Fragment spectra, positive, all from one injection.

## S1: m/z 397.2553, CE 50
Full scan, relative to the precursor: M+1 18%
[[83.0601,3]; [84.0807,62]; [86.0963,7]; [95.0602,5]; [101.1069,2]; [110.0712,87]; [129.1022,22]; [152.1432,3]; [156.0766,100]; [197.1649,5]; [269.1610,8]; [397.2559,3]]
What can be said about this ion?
Tentatively CC(C)CC(NC(=O)C(Cc1cnc[nH]1)NC(=O)C(N)CCCCN)C(=O)O or a related isomer (C18H32N6O4, [M+H]+). Class: Polypeptides. Eluted at 14.5 min.
Peak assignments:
- 397.2559 = C18H33N6O4+ (precursor)
- 269.1610 = C12H21N4O3+
- 197.1649 = C11H21N2O+
- 156.0766 = C6H10N3O2+
- 129.1022 = C6H13N2O+
- 110.0712 = C5H8N3+
- 95.0602 = C5H7N2+
- 86.0963 = C5H12N+
- 84.0807 = C5H10N+

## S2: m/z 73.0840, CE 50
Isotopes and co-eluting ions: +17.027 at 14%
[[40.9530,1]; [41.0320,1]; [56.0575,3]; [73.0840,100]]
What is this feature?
Composition C4H10N+; not identified further. The selected precursor is its M+1 isotope peak. Eluted at 14.5 min.

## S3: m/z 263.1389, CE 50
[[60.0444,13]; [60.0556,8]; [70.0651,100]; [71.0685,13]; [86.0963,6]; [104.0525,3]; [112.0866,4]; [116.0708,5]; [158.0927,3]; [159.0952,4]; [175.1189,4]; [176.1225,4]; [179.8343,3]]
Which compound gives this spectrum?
Ion C14H19N2O3+, likely [M+H]+ of C14H18N2O3; structure open. This scan alone may not settle the call. The spectrum may be mixed. Eluted at 14.5 min.
Peak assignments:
- 116.0708 = C5H10NO2+
- 86.0963 = C5H12N+
- 70.0651 = C4H8N+
- 60.0444 = C2H6NO+
Structure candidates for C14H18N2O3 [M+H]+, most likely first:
- Prolylyphenylalanine, O=C(O)C(Cc1ccccc1)NC(=O)C1CCCN1 0.29
- none of these 0.71

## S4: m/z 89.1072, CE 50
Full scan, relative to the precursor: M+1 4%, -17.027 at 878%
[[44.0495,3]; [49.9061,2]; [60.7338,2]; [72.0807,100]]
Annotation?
Ion C4H13N2+, likely [M+H]+ of C4H12N2; structure open. Class: Organonitrogen compounds. Eluted at 14.5 min.
Peak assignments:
- 72.0807 = C4H10N+ (NH3 lost)
Structure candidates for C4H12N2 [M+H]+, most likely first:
- Putrescine, NCCCCN 0.37
- N-Ethylethylenediamine, CCNCCN 0.05
- 1,1-Dimethylethylenediamine, CN(C)CCN 0.04
- none of these 0.54

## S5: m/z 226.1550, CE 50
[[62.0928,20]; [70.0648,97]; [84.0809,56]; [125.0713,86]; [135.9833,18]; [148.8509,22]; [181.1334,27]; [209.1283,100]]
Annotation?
Ion C11H20N3O2+, likely [M+H]+ of C11H19N3O2; structure open. Class: Carboxylic acids and derivatives. Eluted at 14.5 min.
Peak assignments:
- 209.1283 = C11H17N2O2+ (NH3 lost)
- 181.1334 = C10H17N2O+ (CH3NO lost)
- 125.0713 = C6H9N2O+
- 84.0809 = C5H10N+
- 70.0648 = C4H8N+
Structure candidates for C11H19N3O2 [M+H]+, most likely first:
- NCCCCC1NC(=O)C2CCCN2C1=O 0.30
- none of these 0.70

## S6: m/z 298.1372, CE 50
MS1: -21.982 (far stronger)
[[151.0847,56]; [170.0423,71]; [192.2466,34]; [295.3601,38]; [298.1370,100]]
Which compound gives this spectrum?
Best ion formula, uncertain: C11H21N3NaO5+. This scan alone may not settle the call. Eluted at 14.5 min.
Peak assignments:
- 298.1370 = C11H21N3NaO5+ (precursor)
- 170.0423 = C5H9NNaO4+
- 151.0847 = C6H12N2NaO+

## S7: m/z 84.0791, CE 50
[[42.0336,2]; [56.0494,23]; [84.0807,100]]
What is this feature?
Ion C5H10N+, likely [M+H]+ of C5H9N; structure open. Eluted at 14.6 min.
Peak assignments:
- 84.0807 = C5H10N+ (precursor)
- 56.0494 = C3H6N+ (C2H4 lost)
- 42.0336 = C2H4N+ (C3H6 lost)
Structure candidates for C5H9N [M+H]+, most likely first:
- Pentanenitrile, CCCCC#N 0.11
- 2-ethyl-3-methyl-2H-azirine, CCC1N=C1C 0.05
- 2-Methylbutyronitrile, CCC(C)C#N 0.05
- none of these 0.79

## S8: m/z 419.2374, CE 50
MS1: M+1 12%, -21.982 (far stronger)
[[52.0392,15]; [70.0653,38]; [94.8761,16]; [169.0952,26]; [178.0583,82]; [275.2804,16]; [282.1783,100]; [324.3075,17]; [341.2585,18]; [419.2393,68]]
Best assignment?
Ion C18H32N6NaO4+, likely [M+Na]+ of C18H32N6O4; structure open. Class: Polypeptides. Eluted at 14.5 min.
Peak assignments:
- 419.2393 = C18H32N6NaO4+ (precursor)
- 282.1783 = C12H25N3NaO3+
- 178.0583 = C6H9N3NaO2+
- 169.0952 = C6H14N2NaO2+
- 70.0653 = C4H8N+
Structure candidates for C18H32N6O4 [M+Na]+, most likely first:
- CCC(C)C(NC(=O)C(N)CCCCN)C(=O)NC(Cc1cnc[nH]1)C(=O)O 0.07
- CC(C)CC(N)C(=O)NC(CCCCN)C(=O)NC(Cc1cnc[nH]1)C(=O)O 0.04
- CC(C)CC(NC(=O)C(N)CCCCN)C(=O)NC(Cc1cnc[nH]1)C(=O)O 0.03
- none of these 0.86

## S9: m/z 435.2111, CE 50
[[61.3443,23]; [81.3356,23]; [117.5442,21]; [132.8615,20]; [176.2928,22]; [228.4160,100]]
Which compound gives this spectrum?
Composition C18H32KN6O4+; not identified further. This ion alone may not settle the call. Much of the strong signal is not assigned to this ion. Eluted at 14.5 min.

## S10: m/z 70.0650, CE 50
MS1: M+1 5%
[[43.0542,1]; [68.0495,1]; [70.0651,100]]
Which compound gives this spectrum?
Composition C4H8N+; not identified further. Eluted at 14.6 min.

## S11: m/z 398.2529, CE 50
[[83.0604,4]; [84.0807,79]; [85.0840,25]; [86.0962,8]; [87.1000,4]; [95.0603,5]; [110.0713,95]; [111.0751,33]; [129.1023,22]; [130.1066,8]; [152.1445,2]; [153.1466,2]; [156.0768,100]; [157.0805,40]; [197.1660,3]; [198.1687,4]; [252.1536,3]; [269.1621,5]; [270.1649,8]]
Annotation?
By mass alone: 156.0768 C6H10N3O2+, 129.1023 C6H13N2O+, 110.0713 C5H8N3+, 95.0603 C5H7N2+, 86.0962 C5H12N+, 84.0807 C5H10N+. Possible markers: 110.0713 (histidine immonium), 84.0807 (lysine or pipecolate immonium). Eluted at 14.5 min.

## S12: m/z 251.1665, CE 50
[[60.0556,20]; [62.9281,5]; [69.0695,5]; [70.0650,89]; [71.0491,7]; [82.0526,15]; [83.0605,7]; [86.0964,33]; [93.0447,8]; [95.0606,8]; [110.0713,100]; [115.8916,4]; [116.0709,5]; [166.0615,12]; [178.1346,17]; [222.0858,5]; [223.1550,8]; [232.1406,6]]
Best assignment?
No annotation. The spectrum may be mixed. Eluted at 14.5 min.

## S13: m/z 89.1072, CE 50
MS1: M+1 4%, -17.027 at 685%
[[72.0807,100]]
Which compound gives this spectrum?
Composition C4H13N2+; not identified further. Class: Organonitrogen compounds. This scan alone may not settle the call. Eluted at 14.6 min.
Peak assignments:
- 72.0807 = C4H10N+ (NH3 lost)
Structure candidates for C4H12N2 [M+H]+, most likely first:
- Putrescine, NCCCCN 0.14
- 1,1-Dimethylethylenediamine, CN(C)CCN 0.04
- N'-methylpropane-1,3-diamine, CNCCCN 0.03
- N-Ethylethylenediamine, CCNCCN 0.03
- none of these 0.76

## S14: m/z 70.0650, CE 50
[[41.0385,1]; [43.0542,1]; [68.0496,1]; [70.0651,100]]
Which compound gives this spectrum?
Composition C4H8N+; not identified further. Possibly formed in the source. Eluted at 14.5 min.
Peak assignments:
- 70.0651 = C4H8N+ (precursor)
- 43.0542 = C3H7+ (HCN lost)
- 41.0385 = C3H5+ (CH3N lost)

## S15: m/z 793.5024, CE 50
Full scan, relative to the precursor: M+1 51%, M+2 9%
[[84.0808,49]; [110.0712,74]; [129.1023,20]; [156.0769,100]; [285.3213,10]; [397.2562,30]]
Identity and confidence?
Best ion formula, uncertain: C36H65N12O8+. Class: Polypeptides. Eluted at 14.5 min.
Peak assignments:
- 156.0769 = C6H10N3O2+
- 129.1023 = C6H13N2O+
- 110.0712 = C5H8N3+
- 84.0808 = C5H10N+

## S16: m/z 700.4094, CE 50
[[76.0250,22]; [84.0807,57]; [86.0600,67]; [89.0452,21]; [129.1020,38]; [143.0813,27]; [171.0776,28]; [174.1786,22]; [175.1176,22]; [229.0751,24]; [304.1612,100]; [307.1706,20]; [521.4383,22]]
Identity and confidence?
By mass alone: 143.0813 C6H11N2O2+, 129.1020 C6H13N2O+, 86.0600 C4H8NO+, 84.0807 C5H10N+. Possible markers: 84.0807 (lysine or pipecolate immonium). The spectrum may be mixed. Eluted at 14.5 min.

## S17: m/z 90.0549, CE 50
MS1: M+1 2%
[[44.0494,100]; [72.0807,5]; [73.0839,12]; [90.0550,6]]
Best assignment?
Tentatively Alanine, CC(N)C(=O)O (C3H7NO2, [M+H]+). Class: Carboxylic acids and derivatives. Eluted at 14.5 min.
Peak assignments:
- 90.0550 = C3H8NO2+ (precursor)
- 44.0494 = C2H6N+ (CH2O2 lost)
Structure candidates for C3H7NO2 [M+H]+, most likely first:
- Alanine, CC(N)C(=O)O 0.65
- Sarcosine, CNCC(=O)O 0.06
- none of these 0.29

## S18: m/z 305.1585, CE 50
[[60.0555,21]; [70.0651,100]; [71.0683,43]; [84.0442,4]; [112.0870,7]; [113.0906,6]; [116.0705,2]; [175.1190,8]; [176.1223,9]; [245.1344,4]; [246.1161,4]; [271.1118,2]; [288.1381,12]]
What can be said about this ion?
By mass alone: 112.0870 C5H10N3+, 70.0651 C4H8N+. Possible markers: 70.0651 (proline immonium). The spectrum may be mixed. Eluted at 14.6 min.

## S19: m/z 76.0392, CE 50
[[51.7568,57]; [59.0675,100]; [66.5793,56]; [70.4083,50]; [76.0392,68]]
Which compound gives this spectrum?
Best ion formula, uncertain: C2H6NO2+. This scan alone may not settle the call. Much of the strong signal is not assigned to this ion. Eluted at 14.5 min.

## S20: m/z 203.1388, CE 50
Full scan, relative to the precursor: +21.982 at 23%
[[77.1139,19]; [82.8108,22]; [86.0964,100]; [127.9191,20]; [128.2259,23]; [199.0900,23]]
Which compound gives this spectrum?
Ion C9H19N2O3+, likely [M+H]+ of C9H18N2O3; structure open. Much of the strong signal is not assigned to this ion. Eluted at 14.5 min.

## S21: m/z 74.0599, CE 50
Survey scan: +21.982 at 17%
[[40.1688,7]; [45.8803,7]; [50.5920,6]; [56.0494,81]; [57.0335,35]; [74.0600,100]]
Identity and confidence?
Composition C3H8NO+; not identified further. Possibly formed in the source. Eluted at 14.5 min.
Peak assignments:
- 74.0600 = C3H8NO+ (precursor)
- 57.0335 = C3H5O+ (NH3 lost)
- 56.0494 = C3H6N+ (H2O lost)

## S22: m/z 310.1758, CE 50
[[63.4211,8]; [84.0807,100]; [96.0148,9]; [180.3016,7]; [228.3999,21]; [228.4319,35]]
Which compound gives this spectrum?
Best ion formula, uncertain: C15H24N3O4+. Eluted at 14.5 min.
Peak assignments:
- 84.0807 = C5H10N+

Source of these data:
Source: Escherichia coli
Mass spectrometer: Thermo Orbitrap Exploris 240
Sample: material: culture supernatant; time: 4 h; dose: 4x MIC; strain: clinical isolate
Study: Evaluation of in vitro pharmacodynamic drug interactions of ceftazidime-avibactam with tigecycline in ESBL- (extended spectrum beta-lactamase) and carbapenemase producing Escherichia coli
